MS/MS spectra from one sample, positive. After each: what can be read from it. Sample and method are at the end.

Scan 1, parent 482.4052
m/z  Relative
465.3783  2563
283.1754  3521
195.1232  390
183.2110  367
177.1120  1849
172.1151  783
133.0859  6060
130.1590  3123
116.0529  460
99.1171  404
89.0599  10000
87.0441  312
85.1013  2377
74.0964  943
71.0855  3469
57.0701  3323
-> Composition C25H56NO7+; not identified further. Class: Organooxygen compounds. This scan alone may not settle the call. Estimated probability 0.95. Retention time: 704 s.
Fragment ions: 465.3783 C25H53O7+ loss of NH3; 283.1754 C12H27O7+; 99.1171 C7H15+; 85.1013 C6H13+; 71.0855 C5H11+; 57.0701 C4H9+

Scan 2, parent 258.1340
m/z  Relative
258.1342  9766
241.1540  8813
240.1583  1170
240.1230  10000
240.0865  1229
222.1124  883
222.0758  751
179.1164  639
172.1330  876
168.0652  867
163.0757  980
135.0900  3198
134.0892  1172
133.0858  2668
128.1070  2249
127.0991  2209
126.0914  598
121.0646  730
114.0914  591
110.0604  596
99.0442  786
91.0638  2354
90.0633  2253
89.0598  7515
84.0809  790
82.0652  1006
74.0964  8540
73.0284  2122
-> Tentative composition C12H20NO5+. Estimated probability 0.86. Retention time: 158 s.
Fragment ions: 258.1342 C12H20NO5+ precursor; 240.1230 C12H18NO4+ loss of H2O; 222.1124 C12H16NO3+ loss of 2 H2O; 172.1330 C9H18NO2+ loss of C3H2O3; 168.0652 C8H10NO3+ loss of C4H10O2; 163.0757 C10H11O2+ loss of C2H9NO3; 133.0858 C6H13O3+; 128.1070 C7H14NO+; 126.0914 C7H12NO+; 121.0646 C8H9O+; 114.0914 C6H12NO+; 110.0604 C6H8NO+; 99.0442 C5H7O2+; 89.0598 C4H9O2+; 84.0809 C5H10N+; 82.0652 C5H8N+; 74.0964 C4H12N+; 73.0284 C3H5O2+

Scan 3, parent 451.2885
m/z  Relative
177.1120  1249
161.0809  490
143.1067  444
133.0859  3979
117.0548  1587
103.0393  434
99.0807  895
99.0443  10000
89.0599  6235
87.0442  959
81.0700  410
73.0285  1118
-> Low-mass fragments fit 133.0859 C6H13O3+, 117.0548 C5H9O3+, 99.0807 C6H11O+, 99.0443 C5H7O2+, 89.0599 C4H9O2+, 87.0442 C4H7O2+, 73.0285 C3H5O2+. Often a marker: 133.0859 (polyethylene glycol unit), 89.0599 (polyethylene glycol unit); isomers are possible. No formula scored well. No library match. Retention time: 269 s.

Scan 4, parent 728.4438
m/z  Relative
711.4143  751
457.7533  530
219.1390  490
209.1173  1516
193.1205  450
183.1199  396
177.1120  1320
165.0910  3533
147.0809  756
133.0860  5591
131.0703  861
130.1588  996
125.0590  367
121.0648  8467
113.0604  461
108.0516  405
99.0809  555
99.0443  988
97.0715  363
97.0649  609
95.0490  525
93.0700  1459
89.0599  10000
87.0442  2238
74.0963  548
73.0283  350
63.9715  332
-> [M+NH4]+ of C34H62O15; best candidate, uncertain: OCCOCCOCCOCCOCCOCCOCCOCCOCCOCCOCCOCCOCCOCCOc1ccccc1. Class: Phenol ethers. Estimated probability 0.62. Retention time: 315 s.
Possible structures for C34H62O15 [M+NH4]+ (probability): OCCOCCOCCOCCOCCOCCOCCOCCOCCOCCOCCOCCOCCOCCOc1ccccc1 (0.62); none of these (0.38)
Fragment ions: 711.4143 C34H63O15+ loss of NH3; 219.1390 C14H19O2+; 209.1173 C12H17O3+; 177.1120 C8H17O4+; 165.0910 C10H13O2+; 147.0809 C10H11O+; 133.0860 C6H13O3+; 131.0703 C6H11O3+; 121.0648 C8H9O+; 113.0604 C6H9O2+; 99.0809 C6H11O+; 99.0443 C5H7O2+; 97.0649 C6H9O+; 95.0490 C6H7O+; 93.0700 C7H9+; 89.0599 C4H9O2+; 87.0442 C4H7O2+

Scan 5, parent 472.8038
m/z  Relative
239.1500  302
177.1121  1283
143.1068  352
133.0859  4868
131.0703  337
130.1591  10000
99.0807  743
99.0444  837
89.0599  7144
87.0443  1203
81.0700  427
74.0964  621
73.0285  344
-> Low-mass fragments fit 133.0859 C6H13O3+, 130.1591 C8H20N+, 99.0807 C6H11O+, 99.0444 C5H7O2+, 89.0599 C4H9O2+, 87.0443 C4H7O2+, 74.0964 C4H12N+. Often a marker: 133.0859 (polyethylene glycol unit), 89.0599 (polyethylene glycol unit); isomers are possible. No formula scored well. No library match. Retention time: 267 s.

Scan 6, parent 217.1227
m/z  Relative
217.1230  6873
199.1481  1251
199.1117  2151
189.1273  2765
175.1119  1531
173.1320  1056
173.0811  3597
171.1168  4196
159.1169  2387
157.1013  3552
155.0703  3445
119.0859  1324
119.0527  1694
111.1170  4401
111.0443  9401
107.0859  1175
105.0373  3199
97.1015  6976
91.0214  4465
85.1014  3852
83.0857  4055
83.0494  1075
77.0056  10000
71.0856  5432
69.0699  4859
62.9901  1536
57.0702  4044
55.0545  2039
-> Composition C14H17O2+; not identified further. Estimated probability 0.99. Retention time: 386 s.
Fragment ions: 217.1230 C14H17O2+ precursor; 199.1117 C14H15O+ loss of H2O; 189.1273 C13H17O+ loss of CO; 175.1119 C12H15O+ loss of C2H2O; 173.1320 C13H17+ loss of CO2; 171.1168 C13H15+ loss of CH2O2; 159.1169 C12H15+ loss of C2H2O2; 157.1013 C12H13+ loss of C2H4O2; 119.0859 C9H11+ loss of C5H6O2; 111.0443 C6H7O2+; 107.0859 C8H11+; 97.1015 C7H13+; 85.1014 C6H13+; 83.0857 C6H11+; 83.0494 C5H7O+; 71.0856 C5H11+; 69.0699 C5H9+; 57.0702 C4H9+; 55.0545 C4H7+

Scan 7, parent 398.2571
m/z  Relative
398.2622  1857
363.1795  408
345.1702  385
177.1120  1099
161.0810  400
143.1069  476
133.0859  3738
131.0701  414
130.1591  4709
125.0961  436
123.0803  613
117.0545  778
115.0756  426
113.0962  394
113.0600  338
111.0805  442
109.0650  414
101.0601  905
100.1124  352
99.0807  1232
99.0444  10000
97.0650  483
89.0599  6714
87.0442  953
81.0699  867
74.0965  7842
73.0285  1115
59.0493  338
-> Low-mass fragments fit 133.0859 C6H13O3+, 130.1591 C8H20N+, 123.0803 C8H11O+, 117.0545 C5H9O3+, 101.0601 C5H9O2+, 99.0807 C6H11O+, 99.0444 C5H7O2+, 89.0599 C4H9O2+, 87.0442 C4H7O2+, 81.0699 C6H9+, 74.0965 C4H12N+, 73.0285 C3H5O2+. Often a marker: 133.0859 (polyethylene glycol unit), 89.0599 (polyethylene glycol unit); isomers are possible. Ranked ion formulas (unconfirmed): C18H40NO6S+ (score 0.10, explains 100%). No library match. Retention time: 300 s.

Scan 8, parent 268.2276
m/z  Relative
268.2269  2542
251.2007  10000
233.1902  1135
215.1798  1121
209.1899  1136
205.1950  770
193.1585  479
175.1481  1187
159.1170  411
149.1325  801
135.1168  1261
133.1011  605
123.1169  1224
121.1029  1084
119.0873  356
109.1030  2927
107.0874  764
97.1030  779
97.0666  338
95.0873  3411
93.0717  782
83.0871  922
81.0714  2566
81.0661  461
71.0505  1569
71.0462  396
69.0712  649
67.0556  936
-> Tentative composition C16H30NO2+. This spectrum alone may not be enough to confirm it. Estimated probability 0.54. Retention time: 392 s.
Fragment ions: 268.2269 C16H30NO2+ precursor; 251.2007 C16H27O2+ loss of NH3; 233.1902 C16H25O+ loss of H2O + NH3; 215.1798 C16H23+ loss of 2 H2O + NH3; 209.1899 C14H25O+ loss of C2H5NO; 205.1950 C15H25+ loss of CH5NO2; 193.1585 C13H21O+ loss of C3H9NO; 175.1481 C13H19+ loss of C3H11NO2; 149.1325 C11H17+; 135.1168 C10H15+; 133.1011 C10H13+; 123.1169 C9H15+

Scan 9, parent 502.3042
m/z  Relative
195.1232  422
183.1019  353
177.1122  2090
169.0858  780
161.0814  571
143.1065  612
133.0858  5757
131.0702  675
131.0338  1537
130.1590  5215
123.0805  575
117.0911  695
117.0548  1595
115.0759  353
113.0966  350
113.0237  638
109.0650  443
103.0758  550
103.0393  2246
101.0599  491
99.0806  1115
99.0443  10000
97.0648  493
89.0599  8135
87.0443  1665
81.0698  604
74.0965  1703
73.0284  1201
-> Low-mass fragments fit 143.1065 C8H15O2+, 133.0858 C6H13O3+, 131.0702 C6H11O3+, 130.1590 C8H20N+, 123.0805 C8H11O+, 117.0911 C6H13O2+, 117.0548 C5H9O3+, 113.0237 C5H5O3+, 103.0758 C5H11O2+, 103.0393 C4H7O3+, 99.0806 C6H11O+, 99.0443 C5H7O2+, 89.0599 C4H9O2+, 87.0443 C4H7O2+, 81.0698 C6H9+, 74.0965 C4H12N+, 73.0284 C3H5O2+. Often a marker: 133.0858 (polyethylene glycol unit), 89.0599 (polyethylene glycol unit); isomers are possible. No formula scored well. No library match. Retention time: 277 s.

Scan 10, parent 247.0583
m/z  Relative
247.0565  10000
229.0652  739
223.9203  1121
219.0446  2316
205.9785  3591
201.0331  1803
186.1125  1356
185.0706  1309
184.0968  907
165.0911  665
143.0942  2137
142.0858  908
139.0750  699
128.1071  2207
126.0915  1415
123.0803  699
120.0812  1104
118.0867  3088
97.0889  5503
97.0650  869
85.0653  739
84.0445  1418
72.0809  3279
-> Low-mass fragments fit 123.0803 C8H11O+, 118.0867 C5H12NO2+, 97.0650 C6H9O+, 85.0653 C5H9O+, 84.0445 C4H6NO+, 72.0809 C4H10N+. Often a marker: 84.0445 (glutamate or glutamine fragment); isomers are possible. No formula scored well. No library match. Retention time: 141 s.

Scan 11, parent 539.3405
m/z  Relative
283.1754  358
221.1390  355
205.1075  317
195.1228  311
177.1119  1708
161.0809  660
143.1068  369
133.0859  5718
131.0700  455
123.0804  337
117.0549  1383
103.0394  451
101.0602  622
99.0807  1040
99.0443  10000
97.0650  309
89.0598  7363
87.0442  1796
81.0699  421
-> Ranked ion formulas (unconfirmed): C30H51O6S+ (score 0.84, explains 97%). Under C30H51O6S+: peaks explained: 161.0809 C7H13O4+, 131.0700 C6H11O3+, 117.0549 C5H9O3+, 103.0394 C4H7O3+, 101.0602 C5H9O2+, 99.0807 C6H11O+, 99.0443 C5H7O2+, 87.0442 C4H7O2+, 81.0699 C6H9+. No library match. Retention time: 278 s.

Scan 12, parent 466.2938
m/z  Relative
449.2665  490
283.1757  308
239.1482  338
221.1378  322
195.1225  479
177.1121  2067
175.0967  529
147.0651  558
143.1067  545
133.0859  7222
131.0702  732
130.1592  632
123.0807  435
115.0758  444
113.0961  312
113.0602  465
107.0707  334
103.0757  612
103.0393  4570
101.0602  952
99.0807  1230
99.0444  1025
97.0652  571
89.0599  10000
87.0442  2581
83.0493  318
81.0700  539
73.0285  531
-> Ranked ion formulas (unconfirmed): C22H45NO7P+ (score 0.85, explains 100%); C24H40N3O6+ (score 0.08, explains 100%). Under C22H45NO7P+: fragment formulas: 449.2665 C22H42O7P+, 177.1121 C8H17O4+, 175.0967 C8H15O4+, 147.0651 C6H11O4+, 143.1067 C8H15O2+, 133.0859 C6H13O3+, 131.0702 C6H11O3+, 130.1592 C8H20N+, 123.0807 C8H11O+, 115.0758 C6H11O2+, 113.0602 C6H9O2+, 103.0757 C5H11O2+, 103.0393 C4H7O3+, 101.0602 C5H9O2+, 99.0807 C6H11O+, 99.0444 C5H7O2+, 97.0652 C6H9O+, 89.0599 C4H9O2+, 87.0442 C4H7O2+, 81.0700 C6H9+, 73.0285 C3H5O2+. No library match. Retention time: 268 s.

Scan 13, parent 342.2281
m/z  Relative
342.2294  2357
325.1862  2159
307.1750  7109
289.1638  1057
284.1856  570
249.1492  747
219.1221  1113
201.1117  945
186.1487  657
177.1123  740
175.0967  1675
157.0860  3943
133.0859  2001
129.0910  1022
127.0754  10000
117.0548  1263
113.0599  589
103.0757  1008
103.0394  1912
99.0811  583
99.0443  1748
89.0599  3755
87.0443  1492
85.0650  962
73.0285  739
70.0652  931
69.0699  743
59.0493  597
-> C18H32NO5+; most likely C18H28O5 as [M+NH4]+. No structure assigned. Estimated probability 0.82. Retention time: 205 s.
Fragment ions: 342.2294 C18H32NO5+ precursor; 284.1856 C15H26NO4+ loss of C3H6O; 249.1492 C15H21O3+ loss of C3H11NO2; 219.1221 C10H19O5+; 201.1117 C10H17O4+; 186.1487 C10H20NO2+; 175.0967 C8H15O4+; 157.0860 C8H13O3+; 129.0910 C7H13O2+; 127.0754 C7H11O2+; 117.0548 C5H9O3+; 113.0599 C6H9O2+; 103.0757 C5H11O2+; 103.0394 C4H7O3+; 99.0811 C6H11O+; 99.0443 C5H7O2+; 87.0443 C4H7O2+; 85.0650 C5H9O+; 73.0285 C3H5O2+; 69.0699 C5H9+; 59.0493 C3H7O+

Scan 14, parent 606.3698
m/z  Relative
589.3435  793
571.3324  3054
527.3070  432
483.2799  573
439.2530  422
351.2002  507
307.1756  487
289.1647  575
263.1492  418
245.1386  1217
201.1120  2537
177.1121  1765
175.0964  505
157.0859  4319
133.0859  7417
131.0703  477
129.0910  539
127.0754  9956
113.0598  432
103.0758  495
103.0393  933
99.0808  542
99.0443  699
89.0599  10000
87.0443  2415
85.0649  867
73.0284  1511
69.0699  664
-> C26H56NO14+; most likely C26H52O14 as [M+NH4]+. No structure assigned. Estimated probability 0.90. Retention time: 239 s.
Fragment ions: 589.3435 C26H53O14+ loss of NH3; 571.3324 C26H51O13+ loss of H2O + NH3; 527.3070 C24H47O12+ loss of C2H9NO2; 307.1756 C14H27O7+; 289.1647 C14H25O6+; 263.1492 C12H23O6+; 245.1386 C12H21O5+; 201.1120 C10H17O4+; 177.1121 C8H17O4+; 175.0964 C8H15O4+; 157.0859 C8H13O3+; 133.0859 C6H13O3+; 131.0703 C6H11O3+; 129.0910 C7H13O2+; 127.0754 C7H11O2+; 113.0598 C6H9O2+; 103.0758 C5H11O2+; 103.0393 C4H7O3+; 99.0808 C6H11O+; 99.0443 C5H7O2+; 89.0599 C4H9O2+; 87.0443 C4H7O2+; 85.0649 C5H9O+; 73.0284 C3H5O2+; 69.0699 C5H9+

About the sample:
Species named by the depositors: Cyanobacteria
MS platform: Q Exactive
Preparation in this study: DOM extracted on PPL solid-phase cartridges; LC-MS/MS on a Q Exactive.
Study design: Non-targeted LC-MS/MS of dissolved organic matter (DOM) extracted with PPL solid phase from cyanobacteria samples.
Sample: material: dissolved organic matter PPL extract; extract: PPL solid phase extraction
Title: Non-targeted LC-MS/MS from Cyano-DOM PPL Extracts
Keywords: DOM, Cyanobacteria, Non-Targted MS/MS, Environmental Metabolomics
